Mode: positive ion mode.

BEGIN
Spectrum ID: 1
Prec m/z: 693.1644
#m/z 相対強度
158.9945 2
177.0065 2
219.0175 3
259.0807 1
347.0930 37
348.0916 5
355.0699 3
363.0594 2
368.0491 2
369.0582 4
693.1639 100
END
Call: Tentatively COc1cc(-c2oc3cc(O)cc(O)c3c(=O)c2OC2OC(COC3OC(CO)C(O)C(O)C3O)C(O)C(O)C2O)cc(OC)c1O or a related isomer (C29H34O18, [M+Na]+). Eluted at 230 s.
Peaks: 693.1639 C29H34NaO18+ (precursor); 369.0582 C17H14NaO8+; 347.0930 C21H15O5+
Ranked candidates for C29H34O18 [M+Na]+: COc1cc(-c2oc3cc(O)c(OC)c(O)c3c(=O)c2OC2OC(COC3OC(CO)C(O)C(O)C3O)C(O)C(O)C2O)ccc1O 11%; COc1cc(-c2oc3cc(O)cc(O)c3c(=O)c2OC2OC(COC3OC(CO)C(O)C(O)C3O)C(O)C(O)C2O)cc(OC)c1O 7%; something else 82%

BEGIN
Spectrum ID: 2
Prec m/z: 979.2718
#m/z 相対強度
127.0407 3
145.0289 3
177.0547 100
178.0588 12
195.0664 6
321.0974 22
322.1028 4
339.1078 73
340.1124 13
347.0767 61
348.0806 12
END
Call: C44H51O25+; most likely C44H50O25 as [M+H]+. No structure assigned. Class: Flavonoids. Eluted at 240 s.
Peaks: 347.0767 C17H15O8+; 339.1078 C16H19O8+; 321.0974 C16H17O7+; 195.0664 C10H11O4+; 177.0547 C10H9O3+
Ranked candidates for C44H50O25 [M+H]+: COc1cc(C=CC(=O)OC2C(OCC3OC(Oc4c(-c5ccc(O)c(OC)c5)oc5cc(O)c(OC)c(O)c5c4=O)C(OC4OCC(O)(CO)C4O)C(O)C3O)OC(CO)C(O)C2O)ccc1O 18%; something else 82%

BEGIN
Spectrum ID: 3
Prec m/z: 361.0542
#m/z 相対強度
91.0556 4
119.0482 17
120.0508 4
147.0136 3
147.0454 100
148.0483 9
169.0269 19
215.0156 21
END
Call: Composition C15H14NaO9+; not identified further. This ion alone may not settle the call. Eluted at 223 s.

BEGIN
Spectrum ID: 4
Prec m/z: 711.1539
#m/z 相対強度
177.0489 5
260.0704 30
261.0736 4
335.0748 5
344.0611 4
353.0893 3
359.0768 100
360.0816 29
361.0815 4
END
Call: Ion formula probably C34H31O17+. Eluted at 334 s.
Peaks: 359.0768 C18H15O8+

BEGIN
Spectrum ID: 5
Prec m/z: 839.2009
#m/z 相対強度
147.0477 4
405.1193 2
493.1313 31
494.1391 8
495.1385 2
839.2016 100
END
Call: C38H40NaO20+; most likely C38H40O20 as [M+Na]+. No structure assigned. Class: Flavonoids. Eluted at 250 s.
Peaks: 839.2016 C38H40NaO20+ (precursor); 405.1193 C20H21O9+

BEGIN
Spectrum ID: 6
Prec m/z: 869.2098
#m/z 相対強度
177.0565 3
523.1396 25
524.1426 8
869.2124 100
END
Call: C39H42NaO21+; most likely C39H42O21 as [M+Na]+. No structure assigned. Class: Flavonoids. This ion alone may not settle the call. Eluted at 255 s.

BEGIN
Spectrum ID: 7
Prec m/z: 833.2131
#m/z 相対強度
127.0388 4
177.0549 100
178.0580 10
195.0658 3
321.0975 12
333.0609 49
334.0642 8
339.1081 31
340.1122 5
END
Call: Tentatively COc1cc(C=CC(=O)OC2C(OCC3OC(Oc4c(-c5ccc(O)c(O)c5)oc5cc(O)c(OC)c(O)c5c4=O)C(O)C(O)C3O)OC(CO)C(O)C2O)ccc1O or a related isomer (C38H40O21, [M+H]+). Class: Flavonoids. Eluted at 241 s.
Peaks: 339.1081 C16H19O8+; 333.0609 C16H13O8+; 321.0975 C16H17O7+; 177.0549 C10H9O3+
Ranked candidates for C38H40O21 [M+H]+: COc1cc(C=CC(=O)OC2C(OCC3OC(Oc4c(-c5ccc(O)c(O)c5)oc5cc(O)c(OC)c(O)c5c4=O)C(O)C(O)C3O)OC(CO)C(O)C2O)ccc1O 15%; COc1cc(C=CC(=O)OC2C(OC3C(Oc4c(-c5ccc(O)c(O)c5)oc5cc(O)c(OC)c(O)c5c4=O)OC(CO)C(O)C3O)OC(CO)C(O)C2O)ccc1O (in silico) 4%; something else 81%

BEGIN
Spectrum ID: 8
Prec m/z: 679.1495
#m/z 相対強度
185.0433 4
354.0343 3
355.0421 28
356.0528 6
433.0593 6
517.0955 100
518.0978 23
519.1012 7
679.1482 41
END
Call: C28H32NaO18+; most likely C28H32O18 as [M+Na]+. No structure assigned. Eluted at 192 s.
Peaks: 679.1482 C28H32NaO18+ (precursor); 517.0955 C22H22NaO13+; 433.0593 C14H18NaO14+; 355.0421 C16H12NaO8+

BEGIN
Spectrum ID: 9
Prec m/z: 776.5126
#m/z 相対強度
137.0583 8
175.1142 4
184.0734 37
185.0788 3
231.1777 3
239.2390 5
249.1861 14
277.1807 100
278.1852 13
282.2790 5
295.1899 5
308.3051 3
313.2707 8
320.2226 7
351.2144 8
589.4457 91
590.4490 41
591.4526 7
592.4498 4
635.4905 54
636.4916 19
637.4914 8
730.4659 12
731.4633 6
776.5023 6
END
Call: Ion formula probably C40H75NO11P+. Eluted at 551 s.
Peaks: 776.5023 C40H75NO11P+ (precursor); 730.4659 C38H69NO10P+; 635.4905 C38H67O7+; 589.4457 C36H61O6+; 320.2226 C19H30NO3+; 295.1899 C17H27O4+; 282.2790 C18H36NO+; 277.1807 C17H25O3+; 249.1861 C16H25O2+; 184.0734 C5H15NO4P+

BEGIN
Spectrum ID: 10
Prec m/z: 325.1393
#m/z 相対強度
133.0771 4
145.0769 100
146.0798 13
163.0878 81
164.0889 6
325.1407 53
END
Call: Precursor loses C6H12O6 to 145.0769. By mass alone: 145.0769 C9H9N2+. No formula scored well. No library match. Eluted at 23 s.

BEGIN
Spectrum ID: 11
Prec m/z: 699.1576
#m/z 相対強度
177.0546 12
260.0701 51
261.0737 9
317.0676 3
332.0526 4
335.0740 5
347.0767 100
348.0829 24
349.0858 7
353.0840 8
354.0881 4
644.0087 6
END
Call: Candidate ion formulas, none certain: C28H36NaO17S+ 0.75. Top candidate: [M+Na]+ of C28H36O17S. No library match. Eluted at 302 s.

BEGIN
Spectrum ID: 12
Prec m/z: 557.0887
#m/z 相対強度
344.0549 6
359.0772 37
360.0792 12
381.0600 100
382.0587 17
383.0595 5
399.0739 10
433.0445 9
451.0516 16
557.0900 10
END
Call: C24H22NaO14+; most likely C24H22O14 as [M+Na]+. No structure assigned. Class: Flavonoids. This ion alone may not settle the call. Eluted at 283 s.
Peaks: 557.0900 C24H22NaO14+ (precursor); 451.0516 C19H15O13+; 381.0600 C18H14NaO8+; 359.0772 C18H15O8+

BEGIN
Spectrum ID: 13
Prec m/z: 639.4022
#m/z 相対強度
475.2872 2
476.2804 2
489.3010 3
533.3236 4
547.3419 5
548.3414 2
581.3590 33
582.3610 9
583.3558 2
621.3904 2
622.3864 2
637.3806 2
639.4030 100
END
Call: Candidate ion formulas, none certain: C37H55N2O7+ 0.34. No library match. Eluted at 519 s.

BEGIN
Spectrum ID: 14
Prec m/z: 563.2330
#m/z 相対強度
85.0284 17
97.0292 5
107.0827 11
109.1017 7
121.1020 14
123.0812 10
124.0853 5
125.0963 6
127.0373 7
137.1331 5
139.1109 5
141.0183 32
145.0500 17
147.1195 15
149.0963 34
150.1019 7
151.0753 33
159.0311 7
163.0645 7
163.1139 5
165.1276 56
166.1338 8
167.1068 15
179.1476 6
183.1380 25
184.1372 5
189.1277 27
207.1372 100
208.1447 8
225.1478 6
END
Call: Composition C25H39O14+; not identified further. Eluted at 205 s.
Peaks: 189.1277 C13H17O+; 183.1380 C11H19O2+; 167.1068 C10H15O2+; 165.1276 C11H17O+; 151.0753 C9H11O2+; 149.0963 C10H13O+; 145.0500 C6H9O4+; 141.0183 C6H5O4+; 137.1331 C10H17+; 125.0963 C8H13O+; 123.0812 C8H11O+; 121.1020 C9H13+; 109.1017 C8H13+; 97.0292 C5H5O2+; 85.0284 C4H5O2+

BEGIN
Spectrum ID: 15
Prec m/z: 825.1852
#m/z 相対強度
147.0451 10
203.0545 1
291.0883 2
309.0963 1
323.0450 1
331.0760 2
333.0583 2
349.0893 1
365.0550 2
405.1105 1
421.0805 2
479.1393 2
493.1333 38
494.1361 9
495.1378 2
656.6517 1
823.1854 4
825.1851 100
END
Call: Ion formula probably C37H38NaO20+. Eluted at 238 s.
Peaks: 825.1851 C37H38NaO20+ (precursor); 421.0805 C10H22NaO16+; 333.0583 C14H14NaO8+; 147.0451 C9H7O2+

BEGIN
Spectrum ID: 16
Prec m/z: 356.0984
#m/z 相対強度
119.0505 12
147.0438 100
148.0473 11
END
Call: C15H18NO9+; most likely C15H14O9 as [M+NH4]+. No structure assigned. Eluted at 226 s.
Peaks: 147.0438 C9H7O2+
Ranked candidates for C15H14O9 [M+NH4]+: 2-O-acetyl-trans-coutaric acid, CC(=O)OC(C(=O)O)C(OC(=O)C=Cc1ccc(O)cc1)C(=O)O 10%; O=C(O)CC(C(=O)O)C(OC(=O)C=Cc1ccc(O)cc1)C(=O)O 9%; O=C(O)CC(CC(=O)O)(OC(=O)C=Cc1ccc(O)cc1)C(=O)O (in silico) 5%; something else 76%

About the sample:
Source given for the study: food metagenome
Acquired on: maXis
Study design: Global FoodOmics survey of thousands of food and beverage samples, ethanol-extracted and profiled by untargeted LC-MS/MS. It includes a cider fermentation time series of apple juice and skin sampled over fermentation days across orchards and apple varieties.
Run details: extract: ethanol-water; method: C18 reverse phase, positive ESI, maXis Impact HD; material: food
Study: GFOP - Food - Plate1-26;28
